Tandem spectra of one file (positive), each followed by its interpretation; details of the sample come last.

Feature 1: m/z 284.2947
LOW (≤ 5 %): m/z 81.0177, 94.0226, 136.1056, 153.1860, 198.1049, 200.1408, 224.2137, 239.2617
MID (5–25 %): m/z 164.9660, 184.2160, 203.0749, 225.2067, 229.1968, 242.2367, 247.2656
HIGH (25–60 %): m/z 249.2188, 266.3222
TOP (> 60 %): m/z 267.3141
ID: Ion formula probably C18H38NO+. Observed at 149 s.

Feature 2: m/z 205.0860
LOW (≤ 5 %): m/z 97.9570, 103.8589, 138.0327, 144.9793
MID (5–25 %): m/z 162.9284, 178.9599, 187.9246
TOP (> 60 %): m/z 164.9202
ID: Reads as inorganic or metal-containing ion. Observed at 149 s.

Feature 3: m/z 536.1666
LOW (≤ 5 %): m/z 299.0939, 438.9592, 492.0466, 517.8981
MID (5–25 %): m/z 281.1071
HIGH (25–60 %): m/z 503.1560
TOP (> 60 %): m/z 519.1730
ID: Reads as siloxane background ion. This scan alone may not settle the call. Observed at 153 s.

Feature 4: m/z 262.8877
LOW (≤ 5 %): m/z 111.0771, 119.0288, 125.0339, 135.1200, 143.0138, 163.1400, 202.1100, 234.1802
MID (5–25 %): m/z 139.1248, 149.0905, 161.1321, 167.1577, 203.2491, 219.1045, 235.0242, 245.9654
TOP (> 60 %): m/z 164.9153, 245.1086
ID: Reads as inorganic or metal-containing ion. This scan alone may not settle the call. Observed at 155 s.

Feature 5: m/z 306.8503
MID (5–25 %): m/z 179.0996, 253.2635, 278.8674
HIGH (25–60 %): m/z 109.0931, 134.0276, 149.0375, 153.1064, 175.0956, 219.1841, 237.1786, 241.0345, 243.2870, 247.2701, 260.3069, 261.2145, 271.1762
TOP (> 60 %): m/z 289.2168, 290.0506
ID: Reads as inorganic or metal-containing ion. This scan alone may not settle the call. Observed at 157 s.

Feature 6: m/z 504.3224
MID (5–25 %): m/z 319.1091 [C17H20O4P+], 487.2964 [C29H44O4P+]
TOP (> 60 %): m/z 375.1714 [C21H28O4P+], 431.2336 [C25H36O4P+]
ID: Ion formula probably C29H47NO4P+. Observed at 164 s.
Structure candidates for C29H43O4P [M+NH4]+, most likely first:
CC(C)(C)c1cc2c(c(C(C)(C)C)c1)OP(=O)(O)Oc1c(cc(C(C)(C)C)cc1C(C)(C)C)C2 (0.47)
other (0.53)

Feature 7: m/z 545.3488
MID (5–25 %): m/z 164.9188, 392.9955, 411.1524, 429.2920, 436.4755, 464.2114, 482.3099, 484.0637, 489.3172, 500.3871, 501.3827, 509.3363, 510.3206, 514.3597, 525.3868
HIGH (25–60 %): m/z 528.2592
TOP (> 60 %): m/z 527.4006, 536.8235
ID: Ion formula probably C31H50N2O4P+. Another ion of the same compound would help confirm this. Some main peaks are unassigned, so the spectrum may be mixed. Observed at 165 s.

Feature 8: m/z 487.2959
MID (5–25 %): m/z 319.1087 [C17H20O4P+], 431.2338 [C25H36O4P+]
TOP (> 60 %): m/z 375.1714 [C21H28O4P+]
ID: Tentatively CC(C)(C)c1cc2c(c(C(C)(C)C)c1)OP(=O)(O)Oc1c(cc(C(C)(C)C)cc1C(C)(C)C)C2 (C29H43O4P, [M+H]+). Likely class: Organic phosphoric acids and derivatives. Observed at 165 s.
Structure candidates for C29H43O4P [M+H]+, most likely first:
CC(C)(C)c1cc2c(c(C(C)(C)C)c1)OP(=O)(O)Oc1c(cc(C(C)(C)C)cc1C(C)(C)C)C2 (0.54)
CC(C)(C)c1ccc2c(C(C)(C)C)c1Cc1c(C(C)(C)C)ccc(c1C(C)(C)C)OP(=O)(O)O2 (0.04)
COP1(=O)Oc2c(cc(C(C)(C)C)cc2C(C)(C)C)-c2cc(C(C)(C)C)cc(C(C)(C)C)c2O1 (0.04)
CC(C)(C)c1cc2c(c(C(C)(C)C)c1)Cc1c(cc(C(C)(C)C)cc1C(C)(C)C)OP(=O)(O)O2 (0.04)
other (0.34)

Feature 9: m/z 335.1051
LOW (≤ 5 %): m/z 307.2533
MID (5–25 %): m/z 219.9704, 317.1276
HIGH (25–60 %): m/z 175.9891 [C4H4N2O4S+•], 217.0157
TOP (> 60 %): m/z 159.9579 [C3N2O4S+•]
ID: Likely Penicillin G, CC1(C)SC2C(NC(=O)Cc3ccccc3)C(=O)N2C1C(=O)O or a close isomer (C16H18N2O4S, [M+H]+). This scan alone may not settle the call. Observed at 166 s.
Structure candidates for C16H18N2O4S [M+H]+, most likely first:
Penicillin G, CC1(C)SC2C(NC(=O)Cc3ccccc3)C(=O)N2C1C(=O)O (0.86)
other (0.14)

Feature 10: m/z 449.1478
LOW (≤ 5 %): m/z 147.1165
MID (5–25 %): m/z 260.9922 [C5H11O8P2+], 404.0446, 449.1486 [precursor]
HIGH (25–60 %): m/z 337.0232 [C11H15O8P2+]
TOP (> 60 %): m/z 393.0858 [C15H23O8P2+]
ID: Ion formula probably C19H31O8P2+. This scan alone may not settle the call. Observed at 170 s.
Structure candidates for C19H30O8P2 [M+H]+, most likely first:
CC(C)(C)c1ccc(OP2(=O)OCC3(COP(=O)(O)OC3)CO2)c(C(C)(C)C)c1 (0.32)
other (0.68)

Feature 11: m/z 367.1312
LOW (≤ 5 %): m/z 91.0537, 172.0425, 203.0815 [C11H11N2O2+], 367.1323 [precursor]
MID (5–25 %): m/z 114.0370 [C5H8NS+], 116.0704 [C5H10NO2+], 176.0703 [C10H10NO2+], 200.0374 [C8H10NO3S+], 208.0966 [C11H14NO3+ (piece *C(NC(=O)Cc1ccccc1)C(=O)OC)], 220.0425 [C11H10NO2S+], 232.0635 [C9H14NO4S+ (piece *C(C(=O)OC)C1NC(C(=O)O)C(C)(C)S1)], 234.0580 [C12H12NO2S+], 317.0948 [C16H17N2O3S+]
HIGH (25–60 %): m/z 217.0639, 335.1056 [C16H19N2O4S+]
TOP (> 60 %): m/z 160.0425 [C6H10NO2S+ (piece *C1NC(C(=O)O)C(C)(C)S1)]
ID: [M+H]+ of C17H22N2O5S, probably COC(=O)C(NC(=O)Cc1ccccc1)C1NC(C(=O)O)C(C)(C)S1. Observed at 174 s.
Structure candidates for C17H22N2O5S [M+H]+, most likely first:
COC(=O)C(NC(=O)Cc1ccccc1)C1NC(C(=O)O)C(C)(C)S1 (0.72)
other (0.28)

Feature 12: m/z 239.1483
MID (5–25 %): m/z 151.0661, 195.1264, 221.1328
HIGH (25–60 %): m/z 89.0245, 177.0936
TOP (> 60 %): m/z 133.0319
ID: Composition C10H23O6+; not identified further. This scan alone may not settle the call. Some main peaks are unassigned, so the spectrum may be mixed. Observed at 178 s.

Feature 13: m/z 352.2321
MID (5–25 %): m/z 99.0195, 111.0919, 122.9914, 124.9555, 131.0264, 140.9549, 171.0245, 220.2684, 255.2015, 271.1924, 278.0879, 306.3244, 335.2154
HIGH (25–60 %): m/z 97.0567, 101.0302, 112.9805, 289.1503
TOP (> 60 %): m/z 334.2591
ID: Composition C16H34NO7+; not identified further. This scan alone may not settle the call. Some main peaks are unassigned, so the spectrum may be mixed. Observed at 183 s.

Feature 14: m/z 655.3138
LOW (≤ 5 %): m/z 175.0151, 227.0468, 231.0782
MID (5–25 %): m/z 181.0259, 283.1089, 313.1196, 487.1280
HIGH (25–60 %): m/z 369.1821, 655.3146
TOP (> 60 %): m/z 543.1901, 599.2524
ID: Mass differences fit C4H8 to 599.2524. Formula candidates: C40H44N2NaO5+, score 0.26. Observed at 184 s.

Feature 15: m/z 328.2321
LOW (≤ 5 %): m/z 98.9838, 134.0890, 175.0963, 221.1381, 328.2343 [precursor]
MID (5–25 %): m/z 195.1222 [C8H19O5+], 239.1488 [C10H23O6+]
HIGH (25–60 %): m/z 177.1119 [C8H17O4+]
TOP (> 60 %): m/z 133.0857 [C6H13O3+], 283.1746 [C12H27O7+]
ID: Likely formula C14H30O7 ([M+NH4]+, ion C14H34NO7+). Likely class: Organooxygen compounds. Observed at 186 s.
Structure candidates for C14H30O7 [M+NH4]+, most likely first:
CCOCCOCCOCCOCCOCCOCCO (0.47)
other (0.53)

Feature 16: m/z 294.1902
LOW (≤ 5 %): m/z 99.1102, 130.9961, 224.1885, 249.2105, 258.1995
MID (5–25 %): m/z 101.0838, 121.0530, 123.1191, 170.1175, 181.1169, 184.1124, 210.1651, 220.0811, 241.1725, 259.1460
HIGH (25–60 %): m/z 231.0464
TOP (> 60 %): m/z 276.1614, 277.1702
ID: Ion formula probably C13H28NO6+. This scan alone may not settle the call. Some main peaks are unassigned, so the spectrum may be mixed. Observed at 193 s.

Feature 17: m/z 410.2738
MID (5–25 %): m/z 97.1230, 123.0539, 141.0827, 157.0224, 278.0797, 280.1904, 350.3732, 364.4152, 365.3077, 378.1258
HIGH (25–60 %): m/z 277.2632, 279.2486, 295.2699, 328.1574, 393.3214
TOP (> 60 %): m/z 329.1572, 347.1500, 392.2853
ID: Ion formula probably C19H40NO8+. This scan alone may not settle the call. Some main peaks are unassigned, so the spectrum may be mixed. Observed at 194 s.

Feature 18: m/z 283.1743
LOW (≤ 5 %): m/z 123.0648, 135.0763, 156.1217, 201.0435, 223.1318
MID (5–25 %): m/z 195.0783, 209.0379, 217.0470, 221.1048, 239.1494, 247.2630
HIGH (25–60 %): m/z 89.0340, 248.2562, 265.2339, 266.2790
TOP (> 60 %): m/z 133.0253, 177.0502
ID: Ion formula probably C12H27O7+. This scan alone may not settle the call. Some main peaks are unassigned, so the spectrum may be mixed. Observed at 195 s.

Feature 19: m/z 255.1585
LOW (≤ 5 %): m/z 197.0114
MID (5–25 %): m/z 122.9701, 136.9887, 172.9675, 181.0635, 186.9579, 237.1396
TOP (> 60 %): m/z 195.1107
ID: Composition C14H23O4+; not identified further. This scan alone may not settle the call. Some main peaks are unassigned, so the spectrum may be mixed. Observed at 197 s.

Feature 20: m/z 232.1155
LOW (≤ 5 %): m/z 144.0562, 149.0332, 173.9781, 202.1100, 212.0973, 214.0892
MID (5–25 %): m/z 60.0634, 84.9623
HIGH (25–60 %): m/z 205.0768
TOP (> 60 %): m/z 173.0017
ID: Ion formula probably C8H19NNaO5+. Another ion of the same compound would help confirm this. Some main peaks are unassigned, so the spectrum may be mixed. Observed at 199 s.

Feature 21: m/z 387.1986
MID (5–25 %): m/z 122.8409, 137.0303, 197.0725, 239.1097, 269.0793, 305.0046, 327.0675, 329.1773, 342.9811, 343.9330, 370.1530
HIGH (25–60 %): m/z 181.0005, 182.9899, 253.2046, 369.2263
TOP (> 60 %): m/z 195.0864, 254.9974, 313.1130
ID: Ion formula probably C17H32NaO8+. This scan alone may not settle the call. Some main peaks are unassigned, so the spectrum may be mixed. Observed at 203 s.

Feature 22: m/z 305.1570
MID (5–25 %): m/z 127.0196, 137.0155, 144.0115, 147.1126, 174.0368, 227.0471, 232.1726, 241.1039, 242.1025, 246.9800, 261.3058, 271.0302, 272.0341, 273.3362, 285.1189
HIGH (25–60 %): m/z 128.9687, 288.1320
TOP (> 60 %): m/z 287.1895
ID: Ion formula probably C12H26NaO7+. Another ion of the same compound would help confirm this. Observed at 204 s.

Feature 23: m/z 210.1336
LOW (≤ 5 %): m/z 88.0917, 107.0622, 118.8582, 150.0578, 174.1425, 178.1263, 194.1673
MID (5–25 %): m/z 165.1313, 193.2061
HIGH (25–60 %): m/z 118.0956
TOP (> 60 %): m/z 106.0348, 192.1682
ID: Ion formula probably C8H20NO5+. This scan alone may not settle the call. Some main peaks are unassigned, so the spectrum may be mixed. Observed at 205 s.

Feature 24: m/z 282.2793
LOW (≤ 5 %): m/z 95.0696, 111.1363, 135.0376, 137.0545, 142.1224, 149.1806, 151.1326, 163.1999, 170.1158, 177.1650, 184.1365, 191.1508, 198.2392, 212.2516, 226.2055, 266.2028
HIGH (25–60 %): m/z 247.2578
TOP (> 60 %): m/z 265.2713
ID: Composition C18H36NO+; not identified further. This scan alone may not settle the call. Some main peaks are unassigned, so the spectrum may be mixed. Observed at 208 s.

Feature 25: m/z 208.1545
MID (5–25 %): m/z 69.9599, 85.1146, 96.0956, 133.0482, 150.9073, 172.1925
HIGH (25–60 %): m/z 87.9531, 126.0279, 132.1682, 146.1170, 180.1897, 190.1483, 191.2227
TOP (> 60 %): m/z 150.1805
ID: Ion formula probably C9H22NO4+. This scan alone may not settle the call. Some main peaks are unassigned, so the spectrum may be mixed. Observed at 212 s.

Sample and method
Species: Homo sapiens
Acquired on: LTQ Orbitrap Velos
Study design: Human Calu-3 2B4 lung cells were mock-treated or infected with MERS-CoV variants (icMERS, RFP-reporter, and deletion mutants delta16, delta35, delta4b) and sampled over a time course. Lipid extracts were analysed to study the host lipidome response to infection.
Treatment: MERS-CoV expressing RFP infection
Method: lipidomics, positive mode
Material: Calu-3 2B4 cells
Time: 7 hours
Data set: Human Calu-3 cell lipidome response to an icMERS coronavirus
